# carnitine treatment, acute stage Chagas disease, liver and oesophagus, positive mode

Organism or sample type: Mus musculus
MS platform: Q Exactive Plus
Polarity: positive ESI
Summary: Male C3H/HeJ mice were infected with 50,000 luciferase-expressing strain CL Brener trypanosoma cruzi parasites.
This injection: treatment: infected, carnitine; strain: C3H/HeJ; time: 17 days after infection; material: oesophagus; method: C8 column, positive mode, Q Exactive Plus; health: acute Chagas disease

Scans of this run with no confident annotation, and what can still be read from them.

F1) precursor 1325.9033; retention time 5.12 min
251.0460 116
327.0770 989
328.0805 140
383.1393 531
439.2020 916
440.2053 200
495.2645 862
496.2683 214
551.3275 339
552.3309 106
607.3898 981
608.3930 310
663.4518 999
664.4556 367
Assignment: Composition C84H127O8P2+; not identified further. This ion alone may not settle the call.

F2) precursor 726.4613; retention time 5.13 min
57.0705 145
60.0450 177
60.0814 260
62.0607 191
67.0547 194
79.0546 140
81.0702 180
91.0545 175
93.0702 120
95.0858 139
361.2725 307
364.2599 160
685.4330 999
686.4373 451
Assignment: Low-mass fragments fit 81.0702 C6H9+, 67.0547 C5H7+, 62.0607 C2H8NO+, 60.0814 C3H10N+, 60.0450 C2H6NO+.

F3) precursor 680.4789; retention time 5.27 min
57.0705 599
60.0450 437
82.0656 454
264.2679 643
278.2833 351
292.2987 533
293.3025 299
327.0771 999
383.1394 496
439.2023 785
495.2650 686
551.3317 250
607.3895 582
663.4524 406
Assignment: Mass differences fit NH3 to 663.4524. Tentative composition C42H67NO4P+. Estimated probability 0.73.

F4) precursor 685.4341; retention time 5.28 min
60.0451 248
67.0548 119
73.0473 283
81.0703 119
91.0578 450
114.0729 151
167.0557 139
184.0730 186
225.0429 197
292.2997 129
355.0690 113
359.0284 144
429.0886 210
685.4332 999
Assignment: Low-mass fragments fit 81.0703 C6H9+, 67.0548 C5H7+, 60.0451 C2H6NO+.

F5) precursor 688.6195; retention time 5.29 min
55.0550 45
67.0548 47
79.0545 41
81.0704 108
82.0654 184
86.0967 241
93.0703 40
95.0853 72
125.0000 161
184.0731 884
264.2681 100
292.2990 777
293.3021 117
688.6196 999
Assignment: Low-mass fragments fit 95.0853 C7H11+, 86.0967 C5H12N+, 82.0654 C5H8N+, 81.0704 C6H9+, 67.0548 C5H7+.

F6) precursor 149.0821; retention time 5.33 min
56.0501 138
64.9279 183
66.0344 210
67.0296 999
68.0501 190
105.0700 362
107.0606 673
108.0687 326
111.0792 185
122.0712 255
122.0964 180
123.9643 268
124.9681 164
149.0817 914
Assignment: Mass differences fit HCN to 122.0712. Likely formula C7H8N4 ([M+H]+, ion C7H9N4+). Estimated probability 0.83.
Candidates for C7H8N4 [M+H]+, with the chance of each: 6% (4,6-Dimethylpyrimidin-2-yl)cyanamide, Cc1cc(C)nc(NC#N)n1; 5% 5,7-dimethyl-[1,2,4]triazolo[1,5-a]pyrimidine, Cc1cc(C)n2ncnc2n1; 4% (2,6-dimethylpyrimidin-4-yl)cyanamide, Cc1cc(NC#N)nc(C)n1; 85% not listed

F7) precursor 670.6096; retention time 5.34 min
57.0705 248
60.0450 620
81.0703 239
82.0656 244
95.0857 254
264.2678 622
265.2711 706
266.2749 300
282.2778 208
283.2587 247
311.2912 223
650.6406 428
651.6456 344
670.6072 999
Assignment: Low-mass fragments fit 95.0857 C7H11+, 82.0656 C5H8N+, 81.0703 C6H9+, 60.0450 C2H6NO+, 57.0705 C4H9+.

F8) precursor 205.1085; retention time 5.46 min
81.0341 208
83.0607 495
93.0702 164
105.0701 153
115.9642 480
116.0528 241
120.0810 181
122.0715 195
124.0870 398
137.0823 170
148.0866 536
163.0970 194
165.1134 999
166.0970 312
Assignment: Low-mass fragments fit 148.0866 C8H10N3+, 124.0870 C6H10N3+, 120.0810 C8H10N+, 83.0607 C4H7N2+. Possible markers: 120.0810 (phenylalanine immonium). Candidate ion formulas, none certain: C10H13N4O+ (score 0.34, explains 72%).

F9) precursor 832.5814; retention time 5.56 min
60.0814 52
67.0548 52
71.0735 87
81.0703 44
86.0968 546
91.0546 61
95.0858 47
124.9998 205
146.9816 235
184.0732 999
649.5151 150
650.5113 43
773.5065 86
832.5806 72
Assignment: Tentative composition C46H84NNaO8P+. Class: Glycerophospholipids. Estimated probability 0.57.

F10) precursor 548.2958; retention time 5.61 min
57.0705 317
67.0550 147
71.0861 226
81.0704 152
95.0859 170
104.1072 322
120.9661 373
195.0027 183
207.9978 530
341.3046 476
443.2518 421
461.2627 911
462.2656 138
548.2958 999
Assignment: Composition C24H48NNaO9P+; not identified further. Estimated probability 0.93.

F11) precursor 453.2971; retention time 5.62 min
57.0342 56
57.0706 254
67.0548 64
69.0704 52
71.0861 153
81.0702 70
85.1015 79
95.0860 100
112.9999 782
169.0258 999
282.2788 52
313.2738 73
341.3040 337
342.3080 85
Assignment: [M+H]+ of C22H45O7P; a weak lead is CCCCCCCCCCCCCCCCCC(=O)OCC(O)COP(=O)(O)OC or something close to it. Class: Glycerophospholipids. Estimated probability 0.65.
Candidates for C22H45O7P [M+H]+, with the chance of each: 65% CCCCCCCCCCCCCCCCCC(=O)OCC(O)COP(=O)(O)OC; 3% CCCCCCCCCCCCCCCCCC(=O)OC(CO)COP(=O)(O)OC (in silico); 32% not listed

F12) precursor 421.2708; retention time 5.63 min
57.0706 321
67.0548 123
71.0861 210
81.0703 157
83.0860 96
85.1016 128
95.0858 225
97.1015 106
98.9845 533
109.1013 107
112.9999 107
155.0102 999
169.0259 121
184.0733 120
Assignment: Tentative composition C21H42O6P+. Estimated probability 0.74.
Candidates for C21H41O6P [M+H]+, with the chance of each: 28% CPA(18:0/0:0), CCCCCCCCCCCCCCCCCC(=O)OCC1COP(=O)(O)O1; 72% not listed

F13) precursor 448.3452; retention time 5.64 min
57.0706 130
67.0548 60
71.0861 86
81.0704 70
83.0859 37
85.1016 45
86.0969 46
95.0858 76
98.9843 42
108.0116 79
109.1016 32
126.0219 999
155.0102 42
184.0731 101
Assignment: [M+H]+ of C24H49NO4S; a weak lead is N-docosanoyltaurine, CCCCCCCCCCCCCCCCCCCCCC(=O)NCCS(=O)(=O)O or something close to it. Class: Fatty Acyls. Estimated probability 0.68.
Candidates for C24H49NO4S [M+H]+, with the chance of each: 68% N-docosanoyltaurine, CCCCCCCCCCCCCCCCCCCCCC(=O)NCCS(=O)(=O)O; 32% not listed

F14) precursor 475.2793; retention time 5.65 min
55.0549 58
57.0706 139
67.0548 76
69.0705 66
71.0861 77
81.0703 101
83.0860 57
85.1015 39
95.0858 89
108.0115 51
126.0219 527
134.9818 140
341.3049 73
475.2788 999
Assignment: Composition C22H45NaO7P+; not identified further. A better scan would help confirm this. Estimated probability 0.96.

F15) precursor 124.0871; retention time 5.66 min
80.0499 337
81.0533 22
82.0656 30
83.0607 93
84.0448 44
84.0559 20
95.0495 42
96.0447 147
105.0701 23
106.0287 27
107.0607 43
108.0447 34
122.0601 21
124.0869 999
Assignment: Mass differences fit NH3 to 107.0607. Likely formula C6H9N3 ([M+H]+, ion C6H10N3+). Estimated probability 0.87.
Candidates for C6H9N3 [M+H]+, with the chance of each: 18% 2-amino-4,6-dimethylpyrimidine, Cc1cc(C)nc(N)n1; 6% 2,5-dimethylpyrimidin-4-amine, Cc1ncc(C)c(N)n1; 4% benzene-1,3,5-triamine, Nc1cc(N)cc(N)c1; 72% not listed

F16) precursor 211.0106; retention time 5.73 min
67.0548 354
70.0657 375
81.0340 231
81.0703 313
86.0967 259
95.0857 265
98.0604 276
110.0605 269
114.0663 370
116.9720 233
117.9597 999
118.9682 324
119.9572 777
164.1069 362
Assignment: Unknown.

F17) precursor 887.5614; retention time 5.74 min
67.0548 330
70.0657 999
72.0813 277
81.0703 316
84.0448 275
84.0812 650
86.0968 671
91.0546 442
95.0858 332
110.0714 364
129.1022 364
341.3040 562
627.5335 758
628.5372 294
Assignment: Low-mass fragments fit 95.0858 C7H11+, 91.0546 C7H7+, 86.0968 C5H12N+, 84.0812 C5H10N+, 70.0657 C4H8N+. Possible markers: 91.0546 (benzyl or tropylium), 84.0812 (lysine or pipecolate immonium), 70.0657 (proline immonium).

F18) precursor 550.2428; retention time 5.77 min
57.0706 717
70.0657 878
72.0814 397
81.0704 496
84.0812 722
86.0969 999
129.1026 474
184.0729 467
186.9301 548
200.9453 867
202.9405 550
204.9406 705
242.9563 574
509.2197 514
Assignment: Low-mass fragments fit 86.0969 C5H12N+, 84.0812 C5H10N+, 81.0704 C6H9+, 70.0657 C4H8N+, 57.0706 C4H9+. Possible markers: 84.0812 (lysine or pipecolate immonium), 70.0657 (proline immonium).

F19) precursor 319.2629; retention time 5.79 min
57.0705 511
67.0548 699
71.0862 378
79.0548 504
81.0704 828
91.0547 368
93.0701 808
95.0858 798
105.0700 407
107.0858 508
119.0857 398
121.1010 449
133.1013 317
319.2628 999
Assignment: Low-mass fragments fit 95.0858 C7H11+, 93.0701 C7H9+, 81.0704 C6H9+, 67.0548 C5H7+, 57.0705 C4H9+.

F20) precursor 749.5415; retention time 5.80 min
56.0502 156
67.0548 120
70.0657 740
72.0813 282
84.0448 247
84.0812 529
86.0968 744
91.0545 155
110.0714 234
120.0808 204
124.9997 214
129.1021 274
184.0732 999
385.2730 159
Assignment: Low-mass fragments fit 86.0968 C5H12N+, 84.0812 C5H10N+, 84.0448 C4H6NO+, 72.0813 C4H10N+, 70.0657 C4H8N+. Possible markers: 84.0812 (lysine or pipecolate immonium), 84.0448 (glutamate or glutamine fragment), 70.0657 (proline immonium).

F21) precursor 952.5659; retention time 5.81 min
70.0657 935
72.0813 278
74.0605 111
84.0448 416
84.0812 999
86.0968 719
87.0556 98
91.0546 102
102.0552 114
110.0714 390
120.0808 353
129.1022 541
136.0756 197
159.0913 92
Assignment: Low-mass fragments fit 120.0808 C8H10N+, 86.0968 C5H12N+, 84.0812 C5H10N+, 84.0448 C4H6NO+, 70.0657 C4H8N+. Possible markers: 120.0808 (phenylalanine immonium), 86.0968 (leucine or isoleucine immonium), 84.0812 (lysine or pipecolate immonium).

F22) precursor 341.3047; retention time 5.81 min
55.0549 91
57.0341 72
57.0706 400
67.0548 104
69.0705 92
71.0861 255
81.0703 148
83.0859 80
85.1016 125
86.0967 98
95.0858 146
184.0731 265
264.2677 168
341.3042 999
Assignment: Low-mass fragments fit 95.0858 C7H11+, 85.1016 C6H13+, 81.0703 C6H9+, 71.0861 C5H11+, 57.0706 C4H9+.

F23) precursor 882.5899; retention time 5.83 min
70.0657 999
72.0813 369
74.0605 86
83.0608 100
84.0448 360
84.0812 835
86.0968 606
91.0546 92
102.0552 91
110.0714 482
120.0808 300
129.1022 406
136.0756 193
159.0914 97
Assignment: Low-mass fragments fit 86.0968 C5H12N+, 84.0812 C5H10N+, 84.0448 C4H6NO+, 72.0813 C4H10N+, 70.0657 C4H8N+. Possible markers: 84.0812 (lysine or pipecolate immonium), 84.0448 (glutamate or glutamine fragment), 70.0657 (proline immonium).

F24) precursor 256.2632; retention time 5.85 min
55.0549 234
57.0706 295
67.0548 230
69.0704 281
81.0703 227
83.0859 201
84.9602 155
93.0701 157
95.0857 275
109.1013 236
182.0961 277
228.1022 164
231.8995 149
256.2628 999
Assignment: Tentative composition C16H34NO+. Estimated probability 0.77.

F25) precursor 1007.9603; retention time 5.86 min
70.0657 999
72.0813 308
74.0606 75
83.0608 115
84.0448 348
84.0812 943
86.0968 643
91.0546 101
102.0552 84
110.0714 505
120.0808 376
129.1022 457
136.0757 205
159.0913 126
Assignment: Low-mass fragments fit 120.0808 C8H10N+, 86.0968 C5H12N+, 84.0812 C5H10N+, 84.0448 C4H6NO+, 70.0657 C4H8N+. Possible markers: 120.0808 (phenylalanine immonium), 84.0812 (lysine or pipecolate immonium), 84.0448 (glutamate or glutamine fragment).

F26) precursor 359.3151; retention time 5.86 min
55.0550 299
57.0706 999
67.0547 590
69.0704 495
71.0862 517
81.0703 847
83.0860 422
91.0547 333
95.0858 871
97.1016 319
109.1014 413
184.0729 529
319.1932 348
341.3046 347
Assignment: Mass differences fit H2O to 341.3046. Low-mass fragments fit 95.0858 C7H11+, 81.0703 C6H9+, 71.0862 C5H11+, 67.0547 C5H7+, 57.0706 C4H9+.

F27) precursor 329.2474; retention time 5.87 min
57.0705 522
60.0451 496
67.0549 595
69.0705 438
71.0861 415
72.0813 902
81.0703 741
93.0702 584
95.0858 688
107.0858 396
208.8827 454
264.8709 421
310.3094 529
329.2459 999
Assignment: Low-mass fragments fit 95.0858 C7H11+, 93.0702 C7H9+, 81.0703 C6H9+, 72.0813 C4H10N+, 67.0549 C5H7+.

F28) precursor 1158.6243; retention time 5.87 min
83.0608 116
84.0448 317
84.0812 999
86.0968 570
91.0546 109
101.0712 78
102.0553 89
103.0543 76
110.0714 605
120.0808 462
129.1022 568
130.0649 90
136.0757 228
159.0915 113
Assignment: Low-mass fragments fit 120.0808 C8H10N+, 86.0968 C5H12N+, 84.0812 C5H10N+, 84.0448 C4H6NO+, 83.0608 C4H7N2+. Possible markers: 120.0808 (phenylalanine immonium), 84.0812 (lysine or pipecolate immonium), 84.0448 (glutamate or glutamine fragment).

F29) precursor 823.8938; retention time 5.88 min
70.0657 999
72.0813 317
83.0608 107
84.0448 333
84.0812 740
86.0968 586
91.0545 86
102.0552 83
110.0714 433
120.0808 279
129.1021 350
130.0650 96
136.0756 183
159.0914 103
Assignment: Low-mass fragments fit 86.0968 C5H12N+, 84.0812 C5H10N+, 84.0448 C4H6NO+, 72.0813 C4H10N+, 70.0657 C4H8N+. Possible markers: 84.0812 (lysine or pipecolate immonium), 84.0448 (glutamate or glutamine fragment), 70.0657 (proline immonium).
